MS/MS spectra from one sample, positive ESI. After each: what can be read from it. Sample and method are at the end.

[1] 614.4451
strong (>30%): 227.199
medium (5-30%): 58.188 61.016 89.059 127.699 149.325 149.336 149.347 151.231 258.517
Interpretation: [M+NH4]+ of C30H60O11; a weak lead is CCCCCCCCCCCC(=O)OCCOCCOCCOCCOCCOCCOCCOCCOCCO or something close to it. It comes off at 785 s.
Peak assignments: 89.059: C4H9O2+; 227.199: C14H27O2+
Candidates for C30H60O11 [M+NH4]+, with the chance of each: CCCCCCCCCCCC(=O)OCCOCCOCCOCCOCCOCCOCCOCCOCCO: 0.55; something else: 0.45

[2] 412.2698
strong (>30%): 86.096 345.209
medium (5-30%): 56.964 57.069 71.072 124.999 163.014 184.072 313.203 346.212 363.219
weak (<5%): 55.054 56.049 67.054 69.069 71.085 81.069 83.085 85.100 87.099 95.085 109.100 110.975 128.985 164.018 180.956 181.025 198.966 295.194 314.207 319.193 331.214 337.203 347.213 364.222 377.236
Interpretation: By mass alone: 86.096 C5H12N+, 57.069 C4H9+. It comes off at 823 s.

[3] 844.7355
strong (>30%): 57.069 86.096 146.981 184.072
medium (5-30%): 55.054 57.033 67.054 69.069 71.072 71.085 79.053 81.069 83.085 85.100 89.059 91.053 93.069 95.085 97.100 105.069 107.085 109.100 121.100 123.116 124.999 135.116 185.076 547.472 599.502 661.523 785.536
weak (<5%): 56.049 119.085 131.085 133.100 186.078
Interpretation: By mass alone: 135.116 C10H15+, 123.116 C9H15+, 121.100 C9H13+, 109.100 C8H13+, 107.085 C8H11+, 105.069 C8H9+, 97.100 C7H13+, 95.085 C7H11+, 93.069 C7H9+, 91.053 C7H7+, 89.059 C4H9O2+, 86.096 C5H12N+, 85.100 C6H13+, 83.085 C6H11+, 81.069 C6H9+, 79.053 C6H7+, 71.085 C5H11+, 69.069 C5H9+, 67.054 C5H7+, 57.069 C4H9+, 57.033 C3H5O+, 55.054 C4H7+. It comes off at 844 s.

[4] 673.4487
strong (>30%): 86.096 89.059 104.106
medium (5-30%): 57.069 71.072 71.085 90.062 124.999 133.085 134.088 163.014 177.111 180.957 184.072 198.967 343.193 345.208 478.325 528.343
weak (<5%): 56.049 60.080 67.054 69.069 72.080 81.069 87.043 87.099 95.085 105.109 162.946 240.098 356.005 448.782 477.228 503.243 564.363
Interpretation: By mass alone: 133.085 C6H13O3+, 104.106 C5H14NO+, 89.059 C4H9O2+, 86.096 C5H12N+, 71.085 C5H11+, 57.069 C4H9+. It comes off at 822 s.

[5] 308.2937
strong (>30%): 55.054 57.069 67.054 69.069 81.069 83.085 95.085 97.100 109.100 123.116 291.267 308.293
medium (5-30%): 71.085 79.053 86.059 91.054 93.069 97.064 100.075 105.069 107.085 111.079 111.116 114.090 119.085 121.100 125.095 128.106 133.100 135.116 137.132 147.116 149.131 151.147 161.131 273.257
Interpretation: Tentatively the lipid FA 20:2 amide (C20H37NO, [M+H]+). It comes off at 828 s.
Peak assignments: 55.054: C4H7+; 57.069: C4H9+; 67.054: C5H7+; 69.069: C5H9+; 71.085: C5H11+; 79.053: C6H7+; 81.069: C6H9+; 83.085: C6H11+; 86.059: C4H8NO+; 91.054: C7H7+; 93.069: C7H9+; 95.085: C7H11+; 97.064: C6H9O+; 97.100: C7H13+; 100.075: C5H10NO+; 105.069: C8H9+; 107.085: C8H11+; 109.100: C8H13+; 111.079: C7H11O+; 111.116: C8H15+; 114.090: C6H12NO+; 119.085: C9H11+; 121.100: C9H13+; 123.116: C9H15+; 125.095: C8H13O+; 128.106: C7H14NO+; 133.100: C10H13+; 135.116: C10H15+; 137.132: C10H17+; 147.116: C11H15+; 149.131: C11H17+; 151.147: C11H19+; 161.131: C12H17+; 273.257: C20H33+ loss of H2O + NH3; 308.293: C20H38NO+ (precursor)

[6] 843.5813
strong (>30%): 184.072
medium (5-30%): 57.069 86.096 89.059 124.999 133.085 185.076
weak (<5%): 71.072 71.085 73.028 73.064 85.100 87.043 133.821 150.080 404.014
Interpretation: By mass alone: 133.085 C6H13O3+, 89.059 C4H9O2+, 86.096 C5H12N+, 57.069 C4H9+. It comes off at 848 s.

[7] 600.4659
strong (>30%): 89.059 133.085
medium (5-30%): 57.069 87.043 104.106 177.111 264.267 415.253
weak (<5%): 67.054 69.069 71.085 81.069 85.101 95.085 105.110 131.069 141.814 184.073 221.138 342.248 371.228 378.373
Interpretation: [M+NH4]+ of C30H62O10; probably Polidocanol, CCCCCCCCCCCCOCCOCCOCCOCCOCCOCCOCCOCCOCCO or a near isomer. It comes off at 787 s.
Peak assignments: 57.069: C4H9+; 71.085: C5H11+; 87.043: C4H7O2+; 89.059: C4H9O2+; 133.085: C6H13O3+; 177.111: C8H17O4+; 264.267: C18H34N+
Candidates for C30H62O10 [M+NH4]+, with the chance of each: Polidocanol, CCCCCCCCCCCCOCCOCCOCCOCCOCCOCCOCCOCCOCCO: 0.84; something else: 0.16

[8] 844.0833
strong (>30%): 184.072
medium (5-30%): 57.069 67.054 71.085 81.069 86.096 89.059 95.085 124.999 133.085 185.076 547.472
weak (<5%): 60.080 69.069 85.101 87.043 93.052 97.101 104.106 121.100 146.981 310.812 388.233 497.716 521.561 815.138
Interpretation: By mass alone: 133.085 C6H13O3+, 95.085 C7H11+, 89.059 C4H9O2+, 86.096 C5H12N+, 81.069 C6H9+, 71.085 C5H11+, 67.054 C5H7+, 57.069 C4H9+. It comes off at 848 s.

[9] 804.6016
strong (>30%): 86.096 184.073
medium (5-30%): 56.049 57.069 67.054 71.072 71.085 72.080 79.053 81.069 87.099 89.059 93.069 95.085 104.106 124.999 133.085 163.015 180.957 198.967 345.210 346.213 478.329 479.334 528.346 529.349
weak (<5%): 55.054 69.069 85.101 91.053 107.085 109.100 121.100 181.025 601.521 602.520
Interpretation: By mass alone: 133.085 C6H13O3+, 104.106 C5H14NO+, 95.085 C7H11+, 93.069 C7H9+, 89.059 C4H9O2+, 86.096 C5H12N+, 81.069 C6H9+, 79.053 C6H7+, 72.080 C4H10N+, 71.085 C5H11+, 67.054 C5H7+, 57.069 C4H9+, 56.049 C3H6N+. It comes off at 823 s.

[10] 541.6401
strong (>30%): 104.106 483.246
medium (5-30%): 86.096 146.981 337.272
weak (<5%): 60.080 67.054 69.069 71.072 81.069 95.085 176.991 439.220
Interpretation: By mass alone: 104.106 C5H14NO+, 86.096 C5H12N+. It comes off at 784 s.

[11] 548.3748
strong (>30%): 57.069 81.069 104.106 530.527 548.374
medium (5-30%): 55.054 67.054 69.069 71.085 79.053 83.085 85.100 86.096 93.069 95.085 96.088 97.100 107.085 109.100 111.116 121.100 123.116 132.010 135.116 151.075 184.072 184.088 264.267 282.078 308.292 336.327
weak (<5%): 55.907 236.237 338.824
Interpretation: By mass alone: 151.075 C9H11O2+, 135.116 C10H15+, 123.116 C9H15+, 121.100 C9H13+, 111.116 C8H15+, 109.100 C8H13+, 107.085 C8H11+, 104.106 C5H14NO+, 97.100 C7H13+, 95.085 C7H11+, 93.069 C7H9+, 86.096 C5H12N+, 85.100 C6H13+, 83.085 C6H11+, 81.069 C6H9+, 79.053 C6H7+, 71.085 C5H11+, 69.069 C5H9+, 67.054 C5H7+, 57.069 C4H9+, 55.054 C4H7+. Ranked ion formulas (unconfirmed): C32H54NO4S+, score 0.46. It comes off at 841 s.

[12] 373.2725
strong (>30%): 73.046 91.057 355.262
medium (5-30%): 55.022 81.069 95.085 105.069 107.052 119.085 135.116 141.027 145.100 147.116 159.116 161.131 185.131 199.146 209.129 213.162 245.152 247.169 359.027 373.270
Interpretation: The ion is C24H37O3+. It comes off at 767 s.

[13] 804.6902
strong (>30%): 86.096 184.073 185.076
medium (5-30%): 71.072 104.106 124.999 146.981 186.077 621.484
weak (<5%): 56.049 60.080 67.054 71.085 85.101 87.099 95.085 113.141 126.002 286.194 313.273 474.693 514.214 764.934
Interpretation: By mass alone: 104.106 C5H14NO+, 86.096 C5H12N+. It comes off at 774 s.

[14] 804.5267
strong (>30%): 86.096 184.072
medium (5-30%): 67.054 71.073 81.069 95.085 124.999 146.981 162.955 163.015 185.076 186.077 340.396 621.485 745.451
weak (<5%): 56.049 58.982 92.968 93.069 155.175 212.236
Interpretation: Tentatively the lipid PC O-36:5 (C44H80NO7P, [M+K]+). Another ion of the same compound would help confirm this. It comes off at 833 s.
Peak assignments: 56.049: C3H6N+; 67.054: C5H7+; 81.069: C6H9+; 86.096: C5H12N+; 93.069: C7H9+; 95.085: C7H11+; 162.955: C2H5KO4P+; 212.236: C14H30N+; 621.485: C41H65O4+; 745.451: C41H71KO7P+ loss of C3H9N

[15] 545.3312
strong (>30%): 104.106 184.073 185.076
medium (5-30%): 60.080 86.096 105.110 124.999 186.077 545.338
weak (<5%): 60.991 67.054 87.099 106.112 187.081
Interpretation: By mass alone: 104.106 C5H14NO+, 86.096 C5H12N+, 60.080 C3H10N+. Ranked ion formulas (unconfirmed): C29H45N4O6+, score 0.17. It comes off at 775 s.

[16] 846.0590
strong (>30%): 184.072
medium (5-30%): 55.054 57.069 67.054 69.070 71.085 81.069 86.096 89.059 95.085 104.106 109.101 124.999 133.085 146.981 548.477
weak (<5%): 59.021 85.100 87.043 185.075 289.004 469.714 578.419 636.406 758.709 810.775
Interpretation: By mass alone: 133.085 C6H13O3+, 109.101 C8H13+, 104.106 C5H14NO+, 95.085 C7H11+, 89.059 C4H9O2+, 86.096 C5H12N+, 81.069 C6H9+, 71.085 C5H11+, 69.070 C5H9+, 67.054 C5H7+, 57.069 C4H9+, 55.054 C4H7+. It comes off at 848 s.

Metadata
Species: Homo sapiens
Mass spectrometer: Orbitrap Fusion Lumos
Preparation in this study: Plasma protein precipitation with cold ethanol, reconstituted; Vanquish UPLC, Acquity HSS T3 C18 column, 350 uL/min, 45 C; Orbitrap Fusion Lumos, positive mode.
Material: plasma (NIST RM 8231 suite)
Method: C18 HSS T3, positive mode
Group: suite 1 material B
Extract: cold ethanol protein precipitation
Data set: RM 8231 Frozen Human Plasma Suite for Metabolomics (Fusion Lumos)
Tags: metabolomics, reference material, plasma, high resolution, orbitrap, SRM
